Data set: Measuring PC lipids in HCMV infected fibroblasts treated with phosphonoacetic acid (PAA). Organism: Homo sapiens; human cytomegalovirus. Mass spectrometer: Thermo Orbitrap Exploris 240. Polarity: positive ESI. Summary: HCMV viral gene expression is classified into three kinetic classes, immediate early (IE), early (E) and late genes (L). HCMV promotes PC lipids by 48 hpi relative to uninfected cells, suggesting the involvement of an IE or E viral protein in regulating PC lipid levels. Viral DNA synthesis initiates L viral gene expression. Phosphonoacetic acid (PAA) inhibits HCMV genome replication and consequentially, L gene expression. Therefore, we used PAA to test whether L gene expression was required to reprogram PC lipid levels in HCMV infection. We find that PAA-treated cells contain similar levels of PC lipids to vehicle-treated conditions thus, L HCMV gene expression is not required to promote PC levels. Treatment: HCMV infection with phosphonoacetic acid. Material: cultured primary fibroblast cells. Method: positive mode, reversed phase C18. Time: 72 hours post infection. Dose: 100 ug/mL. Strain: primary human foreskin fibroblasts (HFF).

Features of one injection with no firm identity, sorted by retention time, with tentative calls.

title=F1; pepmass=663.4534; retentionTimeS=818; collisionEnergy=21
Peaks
439.2036   6 [C26H32O4P+]
495.2657   50 [C30H40O4P+]
496.2690   2
551.3281   56 [C34H48O4P+]
552.3320   2
607.3907   45 [C38H56O4P+ (C4H8 lost)]
608.3943   2
663.4534   100 [C42H64O4P+ precursor]
//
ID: [M+H]+ of C42H63O4P, probably Tris(2,4-di-tert-butylphenyl)phosphate, CC(C)(C)c1ccc(OP(=O)(Oc2ccc(C(C)(C)C)cc2C(C)(C)C)Oc2ccc(C(C)(C)C)cc2C(C)(C)C)c(C(C)(C)C)c1. Class: Organic phosphoric acids and derivatives. Estimated probability 0.81.
Chance of each structure for C42H63O4P [M+H]+: Tris(2,4-di-tert-butylphenyl)phosphate, CC(C)(C)c1ccc(OP(=O)(Oc2ccc(C(C)(C)C)cc2C(C)(C)C)Oc2ccc(C(C)(C)C)cc2C(C)(C)C)c(C(C)(C)C)c1 81% | other 19%

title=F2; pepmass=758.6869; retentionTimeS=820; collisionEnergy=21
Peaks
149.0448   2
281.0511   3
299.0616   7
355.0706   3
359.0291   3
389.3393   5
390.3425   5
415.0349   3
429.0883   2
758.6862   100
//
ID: Unassigned.

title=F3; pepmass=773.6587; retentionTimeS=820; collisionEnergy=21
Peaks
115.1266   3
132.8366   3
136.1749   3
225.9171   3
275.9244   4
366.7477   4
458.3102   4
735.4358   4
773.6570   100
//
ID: Ion formula C51H90KO2+; adduct and structure open. This ion alone may not settle the call.

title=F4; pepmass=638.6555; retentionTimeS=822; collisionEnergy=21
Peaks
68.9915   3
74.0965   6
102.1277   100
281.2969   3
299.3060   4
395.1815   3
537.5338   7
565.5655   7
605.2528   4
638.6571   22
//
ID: Ranked ion formulas (unconfirmed): C40H84N3O2+ 0.46.

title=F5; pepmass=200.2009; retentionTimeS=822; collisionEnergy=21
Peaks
140.1434   33 [C9H18N+ (C3H8O lost)]
168.1747   1
200.2010   100 [C12H26NO+ precursor]
//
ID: Ion C12H26NO+, likely [M+H]+ of C12H25NO; structure open. Estimated probability 0.76.

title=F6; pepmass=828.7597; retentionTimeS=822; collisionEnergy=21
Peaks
102.1231   6
147.1168   7 [C11H15+]
189.0694   6 [C15H9+]
206.9360   6
235.1075   6
369.3511   100 [C27H45+]
451.6890   7
669.9292   7
670.6599   6
828.7604   14 [C57H98NO2+ precursor]
//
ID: A weak lead: CE 30:5, C57H94O2, [M+NH4]+. A better scan would help confirm this. Estimated probability 0.67.

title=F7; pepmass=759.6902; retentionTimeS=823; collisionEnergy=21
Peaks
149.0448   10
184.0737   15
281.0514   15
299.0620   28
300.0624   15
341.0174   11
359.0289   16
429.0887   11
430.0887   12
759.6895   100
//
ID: Unknown. The spectrum may be mixed.

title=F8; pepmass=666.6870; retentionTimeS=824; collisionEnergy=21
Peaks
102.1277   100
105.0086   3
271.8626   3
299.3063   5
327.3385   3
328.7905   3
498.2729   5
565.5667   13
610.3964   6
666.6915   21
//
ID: Ranked ion formulas (unconfirmed): C42H88N3O2+ 0.52. If C42H88N3O2+: main product ions: 565.5667 C36H73N2O2+, 299.3063 C18H39N2O+, 102.1277 C6H16N+.

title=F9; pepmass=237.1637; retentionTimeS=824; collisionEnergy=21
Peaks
50.0751   2
60.9632   2
69.0930   2
107.0856   2 [C8H11+]
131.0854   41 [C10H11+]
203.0850   8
214.1482   1
222.1402   2
237.1636   100 [C18H21+ precursor]
//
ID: Ion formula probably C18H21+. Estimated probability 0.78.

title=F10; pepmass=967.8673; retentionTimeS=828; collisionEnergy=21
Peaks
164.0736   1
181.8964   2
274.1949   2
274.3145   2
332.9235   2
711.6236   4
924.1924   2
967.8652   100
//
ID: Ion formula C61H116NaO6+; adduct and structure open. This ion alone may not settle the call.

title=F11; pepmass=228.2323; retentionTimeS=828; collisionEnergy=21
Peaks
59.8971   3
103.1310   4
168.1746   16 [C11H22N+ (C3H8O lost)]
210.1100   3
228.2322   100 [C14H30NO+ precursor]
//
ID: Ion formula probably C14H30NO+. Estimated probability 0.83.

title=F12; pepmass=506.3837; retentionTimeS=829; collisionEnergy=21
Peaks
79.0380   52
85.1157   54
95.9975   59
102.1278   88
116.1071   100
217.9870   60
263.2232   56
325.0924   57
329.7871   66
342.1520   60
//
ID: Ion formula probably C30H52NO5+. A better scan would help confirm this. Much of the strong signal is not assigned to this ion.

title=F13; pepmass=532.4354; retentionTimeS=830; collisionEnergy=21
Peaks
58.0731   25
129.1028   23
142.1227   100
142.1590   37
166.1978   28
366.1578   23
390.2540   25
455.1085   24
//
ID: Ranked ion formulas (unconfirmed): C33H58NO4+ 0.15.

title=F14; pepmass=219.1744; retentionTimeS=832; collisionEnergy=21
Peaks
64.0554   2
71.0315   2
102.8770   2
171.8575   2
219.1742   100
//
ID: Ion formula probably C15H23O+. A better scan would help confirm this.

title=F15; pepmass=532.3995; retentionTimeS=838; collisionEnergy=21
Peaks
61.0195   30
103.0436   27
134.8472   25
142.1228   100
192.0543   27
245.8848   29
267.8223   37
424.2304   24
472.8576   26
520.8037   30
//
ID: Ion formula probably C32H54NO5+. Much of the strong signal is not assigned to this ion. The spectrum may be mixed.

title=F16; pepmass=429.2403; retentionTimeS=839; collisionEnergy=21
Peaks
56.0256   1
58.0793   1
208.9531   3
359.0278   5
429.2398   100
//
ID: Likely siloxane background ion. A better scan would help confirm this. Estimated probability 0.93.

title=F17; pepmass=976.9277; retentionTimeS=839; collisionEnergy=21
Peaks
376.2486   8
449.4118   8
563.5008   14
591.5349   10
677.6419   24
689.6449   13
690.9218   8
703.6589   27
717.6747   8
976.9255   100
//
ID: Ion formula probably C62H122NO6+.

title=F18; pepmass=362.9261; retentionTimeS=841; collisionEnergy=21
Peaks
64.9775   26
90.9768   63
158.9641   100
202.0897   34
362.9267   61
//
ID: Likely inorganic or metal-containing ion. Estimated probability 0.65.

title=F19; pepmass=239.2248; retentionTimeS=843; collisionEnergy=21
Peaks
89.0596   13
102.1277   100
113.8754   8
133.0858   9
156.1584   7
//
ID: Unknown.

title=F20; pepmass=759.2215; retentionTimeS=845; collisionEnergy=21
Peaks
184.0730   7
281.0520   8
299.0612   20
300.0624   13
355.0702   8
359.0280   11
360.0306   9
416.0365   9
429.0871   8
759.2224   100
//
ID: Unknown. The spectrum may be mixed.

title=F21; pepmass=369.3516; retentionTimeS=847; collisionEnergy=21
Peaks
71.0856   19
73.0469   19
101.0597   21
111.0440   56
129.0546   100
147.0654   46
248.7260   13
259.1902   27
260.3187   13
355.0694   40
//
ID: Ion formula C27H45+; adduct and structure open. A better scan would help confirm this. Much of the strong signal is not assigned to this ion.

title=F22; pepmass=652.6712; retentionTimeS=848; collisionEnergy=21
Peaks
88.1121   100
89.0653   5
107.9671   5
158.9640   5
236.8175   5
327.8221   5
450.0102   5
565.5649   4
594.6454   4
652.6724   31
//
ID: Ranked ion formulas (unconfirmed): C41H86N3O2+ 0.25.

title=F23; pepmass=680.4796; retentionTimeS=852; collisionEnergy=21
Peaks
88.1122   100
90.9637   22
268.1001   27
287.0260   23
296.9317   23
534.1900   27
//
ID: Ion formula C42H67NO4P+; adduct and structure open. This ion alone may not settle the call.

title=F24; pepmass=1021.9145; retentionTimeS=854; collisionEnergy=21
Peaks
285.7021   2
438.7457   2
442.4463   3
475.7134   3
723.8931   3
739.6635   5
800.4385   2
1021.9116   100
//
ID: Ion formula C65H122NaO6+; adduct and structure open. This ion alone may not settle the call.

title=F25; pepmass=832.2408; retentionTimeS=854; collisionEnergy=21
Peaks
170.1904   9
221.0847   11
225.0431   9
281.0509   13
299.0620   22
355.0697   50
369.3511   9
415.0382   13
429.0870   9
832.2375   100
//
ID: Unassigned.

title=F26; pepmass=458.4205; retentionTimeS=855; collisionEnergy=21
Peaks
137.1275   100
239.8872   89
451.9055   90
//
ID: Ion formula probably C27H56NO4+. A better scan would help confirm this. Much of the strong signal is not assigned to this ion.

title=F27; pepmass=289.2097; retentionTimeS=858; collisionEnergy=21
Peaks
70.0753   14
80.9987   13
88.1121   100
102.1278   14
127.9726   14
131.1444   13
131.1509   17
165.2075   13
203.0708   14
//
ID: Not annotated.

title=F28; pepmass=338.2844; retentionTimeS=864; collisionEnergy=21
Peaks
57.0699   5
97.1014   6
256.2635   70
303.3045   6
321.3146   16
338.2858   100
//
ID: No confident match or formula. The spectrum may be mixed.

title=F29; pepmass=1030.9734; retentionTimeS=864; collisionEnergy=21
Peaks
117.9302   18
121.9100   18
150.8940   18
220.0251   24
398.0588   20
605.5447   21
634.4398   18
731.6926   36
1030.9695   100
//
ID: Ion formula probably C66H128NO6+.

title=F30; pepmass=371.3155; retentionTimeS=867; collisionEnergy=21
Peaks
73.0469   29
101.0599   22 [C5H9O2+]
111.0442   43 [C6H7O2+]
129.0546   100 [C6H9O3+]
147.0651   74 [C6H11O4+]
203.0854   66
241.1797   19 [C14H25O3+]
355.0692   44
356.0690   18
371.3147   36 [C22H43O4+ precursor]
//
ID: [M+H]+ of C22H42O4, probably Di(2-ethylhexyl) adipate, CCCCC(CC)COC(=O)CCCCC(=O)OCC(CC)CCCC. Class: Fatty Acyls. Estimated probability 0.86.
Chance of each structure for C22H42O4 [M+H]+: Di(2-ethylhexyl) adipate, CCCCC(CC)COC(=O)CCCCC(=O)OCC(CC)CCCC 86% | Dioctyl adipate, CCCCCCCCOC(=O)CCCCC(=O)OCCCCCCCC 3% | other 11%

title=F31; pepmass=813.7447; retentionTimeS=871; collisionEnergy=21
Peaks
102.1279   2
129.0491   1
445.4022   9 [C28H54NaO2+]
666.3055   1
813.7458   100 [C55H98NaO2+ precursor]
//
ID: A weak lead: CE 28:1, C55H98O2, [M+Na]+. This ion alone may not settle the call. Estimated probability 0.59.

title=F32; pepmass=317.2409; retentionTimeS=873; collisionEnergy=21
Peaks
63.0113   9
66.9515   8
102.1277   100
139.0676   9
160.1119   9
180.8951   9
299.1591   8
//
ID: Unknown.

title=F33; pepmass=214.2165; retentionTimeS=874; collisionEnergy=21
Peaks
113.0180   1
137.1800   1
141.0005   4
149.1905   1
154.1590   30 [C10H20N+ (C3H8O lost)]
158.0271   4
163.9650   1
203.0497   1
214.2166   100 [C13H28NO+ precursor]
//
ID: Ion formula probably C13H28NO+. The call may need more than this one scan. Estimated probability 0.84.

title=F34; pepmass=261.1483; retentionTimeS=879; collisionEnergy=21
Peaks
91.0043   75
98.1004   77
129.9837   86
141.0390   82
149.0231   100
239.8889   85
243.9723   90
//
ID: Ion formula probably C16H21O3+. A better scan would help confirm this.
